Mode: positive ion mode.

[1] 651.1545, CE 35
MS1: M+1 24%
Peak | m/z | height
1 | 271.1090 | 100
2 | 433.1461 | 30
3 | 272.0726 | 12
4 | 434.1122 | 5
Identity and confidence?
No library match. Candidate ion formulas, none certain: C27H32NaO17+ (100% of fragment height). RT 47.0 min.

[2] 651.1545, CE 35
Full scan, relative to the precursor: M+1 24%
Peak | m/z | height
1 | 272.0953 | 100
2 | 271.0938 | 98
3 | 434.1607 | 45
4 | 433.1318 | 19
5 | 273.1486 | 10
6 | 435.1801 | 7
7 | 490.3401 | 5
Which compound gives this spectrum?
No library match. Candidate ion formulas, none certain: C23H32N4O16P+ (87% of fragment height). RT 47.0 min.

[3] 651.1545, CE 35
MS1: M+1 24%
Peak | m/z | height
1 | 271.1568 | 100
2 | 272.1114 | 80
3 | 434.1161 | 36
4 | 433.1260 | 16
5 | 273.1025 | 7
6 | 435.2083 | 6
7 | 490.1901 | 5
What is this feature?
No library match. Candidate ion formulas, none certain: C23H32N4O16P+ (94% of fragment height). RT 47.1 min.

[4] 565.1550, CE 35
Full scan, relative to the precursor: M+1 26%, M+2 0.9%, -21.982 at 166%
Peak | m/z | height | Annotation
1 | 271.0649 | 100 | C8H15O10+
2 | 433.1259 | 44 | 
3 | 403.1809 | 4 | 
Which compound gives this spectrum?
Ion formula probably C26H29O14+. Estimated probability 0.89. RT 47.1 min.
Chance of each structure: Apiin, O=c1cc(-c2ccc(O)cc2)oc2cc(OC3OC(CO)C(O)C(O)C3OC3OCC(O)(CO)C3O)cc(O)c12 as [M+H]+ 30% | Pelargonidin 3-lathyroside, OCC1OC(Oc2cc3c(O)cc(O)cc3[o+]c2-c2ccc(O)cc2)C(OC2OCC(O)C(O)C2O)C(O)C1O as [M]+ 5% | other 65%

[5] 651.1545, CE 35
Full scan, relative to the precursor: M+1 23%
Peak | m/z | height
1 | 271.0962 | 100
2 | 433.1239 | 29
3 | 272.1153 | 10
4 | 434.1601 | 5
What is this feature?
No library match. Candidate ion formulas, none certain: C23H32N4O16P+ (100% of fragment height). RT 47.1 min.

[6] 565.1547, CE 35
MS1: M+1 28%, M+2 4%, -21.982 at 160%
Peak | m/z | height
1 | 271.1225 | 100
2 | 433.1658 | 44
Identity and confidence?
Ion formula probably C26H29O14+. A better scan would help confirm this. Much of the strong signal is not assigned to this ion. RT 47.1 min.

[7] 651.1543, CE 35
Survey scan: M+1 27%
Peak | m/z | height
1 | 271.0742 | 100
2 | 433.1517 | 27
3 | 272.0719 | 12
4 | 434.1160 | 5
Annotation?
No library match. Candidate ion formulas, none certain: C23H32N4O16P+ (94% of fragment height). RT 47.2 min.

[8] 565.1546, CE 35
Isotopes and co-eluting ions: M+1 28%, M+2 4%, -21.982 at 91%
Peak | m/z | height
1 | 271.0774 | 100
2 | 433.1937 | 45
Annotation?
Ion formula C26H29O14+; adduct and structure open. A better scan would help confirm this. RT 47.2 min.

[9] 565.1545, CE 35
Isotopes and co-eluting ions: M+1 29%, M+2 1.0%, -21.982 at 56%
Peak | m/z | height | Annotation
1 | 271.1340 | 100 | C17H19O3+
2 | 433.1431 | 46 | 
What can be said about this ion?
Ion formula probably C26H29O14+. A better scan would help confirm this. Estimated probability 0.71. RT 47.2 min.

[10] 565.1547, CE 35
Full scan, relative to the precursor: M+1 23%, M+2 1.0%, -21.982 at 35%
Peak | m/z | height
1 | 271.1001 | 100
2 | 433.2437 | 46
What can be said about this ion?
Ion formula probably C26H29O14+. A better scan would help confirm this. RT 47.2 min.

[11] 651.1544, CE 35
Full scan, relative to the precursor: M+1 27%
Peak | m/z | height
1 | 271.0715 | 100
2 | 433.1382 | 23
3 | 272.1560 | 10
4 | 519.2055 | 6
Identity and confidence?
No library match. Candidate ion formulas, none certain: C21H37N2O17P2+ (89% of fragment height). RT 47.3 min.

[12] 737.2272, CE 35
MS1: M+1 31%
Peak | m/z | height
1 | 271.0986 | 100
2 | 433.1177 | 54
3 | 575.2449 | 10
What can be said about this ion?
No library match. Candidate ion formulas, none certain: C33H38N4NaO14+ (90% of fragment height). RT 47.4 min.

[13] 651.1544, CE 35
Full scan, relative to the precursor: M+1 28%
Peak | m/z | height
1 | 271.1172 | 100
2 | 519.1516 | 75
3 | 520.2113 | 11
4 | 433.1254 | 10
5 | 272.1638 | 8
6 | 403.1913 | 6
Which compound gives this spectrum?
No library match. Candidate ion formulas, none certain: C21H37N2O17P2+ (100% of fragment height). RT 47.4 min.

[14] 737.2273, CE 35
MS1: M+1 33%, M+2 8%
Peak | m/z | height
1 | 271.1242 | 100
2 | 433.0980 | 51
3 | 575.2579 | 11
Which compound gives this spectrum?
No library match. Candidate ion formulas, none certain: C28H42N4O17P+ (96% of fragment height). RT 47.4 min.

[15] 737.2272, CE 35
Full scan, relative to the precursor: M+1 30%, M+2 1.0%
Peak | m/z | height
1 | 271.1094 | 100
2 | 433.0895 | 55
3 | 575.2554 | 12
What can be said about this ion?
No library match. Candidate ion formulas, none certain: C28H42N4O17P+ (95% of fragment height); C38H43O11P2+ (95% of fragment height). RT 47.5 min.

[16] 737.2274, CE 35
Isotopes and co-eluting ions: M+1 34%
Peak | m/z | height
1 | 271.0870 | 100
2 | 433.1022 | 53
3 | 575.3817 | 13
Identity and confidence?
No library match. Candidate ion formulas, none certain: C33H38N4NaO14+ (79% of fragment height). RT 47.5 min.

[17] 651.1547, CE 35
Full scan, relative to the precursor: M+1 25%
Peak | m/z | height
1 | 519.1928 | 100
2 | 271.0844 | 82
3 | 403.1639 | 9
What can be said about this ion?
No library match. Candidate ion formulas, none certain: C23H32N4O16P+ (100% of fragment height). RT 47.5 min.

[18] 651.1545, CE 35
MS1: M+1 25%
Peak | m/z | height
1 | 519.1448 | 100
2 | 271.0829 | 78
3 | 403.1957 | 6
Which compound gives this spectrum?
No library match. Candidate ion formulas, none certain: C23H32N4O16P+ (100% of fragment height). RT 47.6 min.

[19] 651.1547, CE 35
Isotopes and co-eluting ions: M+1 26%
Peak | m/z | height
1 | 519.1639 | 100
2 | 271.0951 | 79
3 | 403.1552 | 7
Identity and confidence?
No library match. Candidate ion formulas, none certain: C23H32N4O16P+ (100% of fragment height). RT 47.6 min.

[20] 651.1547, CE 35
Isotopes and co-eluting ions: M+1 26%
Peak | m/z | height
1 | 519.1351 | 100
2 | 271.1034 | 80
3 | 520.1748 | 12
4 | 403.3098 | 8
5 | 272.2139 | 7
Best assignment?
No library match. Candidate ion formulas, none certain: C21H37N2O17P2+ (88% of fragment height). RT 47.7 min.

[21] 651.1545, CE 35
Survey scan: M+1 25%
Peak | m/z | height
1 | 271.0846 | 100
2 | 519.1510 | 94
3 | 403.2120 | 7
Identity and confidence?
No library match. Candidate ion formulas, none certain: C23H32N4O16P+ (86% of fragment height). RT 47.7 min.

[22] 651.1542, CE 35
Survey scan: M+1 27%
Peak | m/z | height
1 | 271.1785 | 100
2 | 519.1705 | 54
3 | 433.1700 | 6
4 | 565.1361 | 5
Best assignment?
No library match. Candidate ion formulas, none certain: C23H32N4O16P+ (100% of fragment height); C21H37N2O17P2+ (100% of fragment height). RT 48.1 min.

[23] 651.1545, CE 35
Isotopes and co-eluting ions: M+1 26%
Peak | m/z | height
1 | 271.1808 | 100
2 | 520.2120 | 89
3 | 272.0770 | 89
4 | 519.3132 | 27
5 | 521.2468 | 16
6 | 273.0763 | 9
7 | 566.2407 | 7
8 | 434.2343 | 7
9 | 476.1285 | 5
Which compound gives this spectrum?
Ion formula C29H31O17+; adduct and structure open. A better scan would help confirm this. Much of the strong signal is not assigned to this ion. RT 48.3 min.

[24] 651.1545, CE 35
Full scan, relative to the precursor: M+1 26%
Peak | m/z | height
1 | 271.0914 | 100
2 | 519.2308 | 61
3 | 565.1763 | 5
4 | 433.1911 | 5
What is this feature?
Ion formula C29H31O17+; adduct and structure open. A better scan would help confirm this. Much of the strong signal is not assigned to this ion. RT 48.3 min.

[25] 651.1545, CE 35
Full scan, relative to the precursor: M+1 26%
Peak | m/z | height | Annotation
1 | 271.0758 | 100 | C19H11O2+
2 | 519.1546 | 63 | 
3 | 520.2166 | 15 | 
4 | 272.1586 | 14 | 
5 | 565.1682 | 5 | 
6 | 433.1312 | 5 | 
Identity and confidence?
Ion formula C29H31O17+; adduct and structure open. A better scan would help confirm this. Estimated probability 0.98. RT 48.3 min.

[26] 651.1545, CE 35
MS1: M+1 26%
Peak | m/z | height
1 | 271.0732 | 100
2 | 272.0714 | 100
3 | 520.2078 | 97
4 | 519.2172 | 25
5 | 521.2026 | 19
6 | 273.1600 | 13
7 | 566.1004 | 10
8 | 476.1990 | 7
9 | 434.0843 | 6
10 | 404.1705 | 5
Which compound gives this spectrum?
Ion formula C29H31O17+; adduct and structure open. A better scan would help confirm this. RT 48.3 min.

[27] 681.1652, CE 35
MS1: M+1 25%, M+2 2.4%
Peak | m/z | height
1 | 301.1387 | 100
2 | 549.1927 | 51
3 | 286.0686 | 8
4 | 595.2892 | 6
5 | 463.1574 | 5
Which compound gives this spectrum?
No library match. Candidate ion formulas, none certain: C24H34N4O17P+ (84% of fragment height). RT 48.3 min.

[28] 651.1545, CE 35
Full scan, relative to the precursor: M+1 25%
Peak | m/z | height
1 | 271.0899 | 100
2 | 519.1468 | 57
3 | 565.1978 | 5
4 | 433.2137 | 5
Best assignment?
Ion formula C29H31O17+; adduct and structure open. A better scan would help confirm this. Much of the strong signal is not assigned to this ion. RT 48.3 min.

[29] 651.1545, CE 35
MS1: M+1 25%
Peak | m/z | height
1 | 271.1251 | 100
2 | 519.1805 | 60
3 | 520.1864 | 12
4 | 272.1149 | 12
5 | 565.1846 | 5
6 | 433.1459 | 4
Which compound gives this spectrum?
Ion formula C29H31O17+; adduct and structure open. A better scan would help confirm this. Much of the strong signal is not assigned to this ion. RT 48.3 min.

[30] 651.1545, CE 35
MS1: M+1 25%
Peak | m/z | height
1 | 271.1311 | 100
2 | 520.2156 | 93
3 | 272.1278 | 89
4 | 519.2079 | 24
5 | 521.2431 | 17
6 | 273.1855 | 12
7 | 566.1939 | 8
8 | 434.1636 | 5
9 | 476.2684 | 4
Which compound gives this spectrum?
Ion formula C29H31O17+; adduct and structure open. A better scan would help confirm this. RT 48.3 min.

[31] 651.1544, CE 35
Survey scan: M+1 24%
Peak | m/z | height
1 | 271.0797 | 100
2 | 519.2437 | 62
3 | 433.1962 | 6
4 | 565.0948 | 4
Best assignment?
Ion formula C29H31O17+; adduct and structure open. A better scan would help confirm this. RT 48.3 min.

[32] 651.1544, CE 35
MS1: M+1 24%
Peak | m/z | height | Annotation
1 | 271.0970 | 100 | C16H15O4+
2 | 519.2076 | 63 | 
3 | 520.1805 | 13 | 
4 | 272.1050 | 12 | C16H16O4+•
5 | 565.1829 | 6 | 
6 | 433.2098 | 4 | 
Best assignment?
Ion formula C29H31O17+; adduct and structure open. A better scan would help confirm this. Estimated probability 0.98. RT 48.3 min.

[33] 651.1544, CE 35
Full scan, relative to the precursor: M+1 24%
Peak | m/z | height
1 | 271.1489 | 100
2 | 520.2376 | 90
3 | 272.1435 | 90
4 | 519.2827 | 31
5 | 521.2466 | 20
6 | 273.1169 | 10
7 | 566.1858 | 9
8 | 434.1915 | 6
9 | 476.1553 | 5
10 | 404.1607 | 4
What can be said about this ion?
Ion formula C29H31O17+; adduct and structure open. A better scan would help confirm this. Much of the strong signal is not assigned to this ion. RT 48.3 min.

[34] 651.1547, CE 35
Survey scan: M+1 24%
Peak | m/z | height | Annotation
1 | 271.1168 | 100 | C13H19O6+
2 | 519.2104 | 61 | 
3 | 565.2397 | 5 | 
4 | 433.1534 | 4 | 
What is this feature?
Ion formula C29H31O17+; adduct and structure open. A better scan would help confirm this. Estimated probability 0.98. RT 48.3 min.

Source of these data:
Listed for the study as a whole: Petroselinum crispum, blank sample
Instrument: LTQ-FT (Thermo Fisher Scientific)
Run details: treatment: cultivation shelf grown; organism: Petroselinum crispum; cultivar: Paramount
Data set: LC-MS analysis of parsley
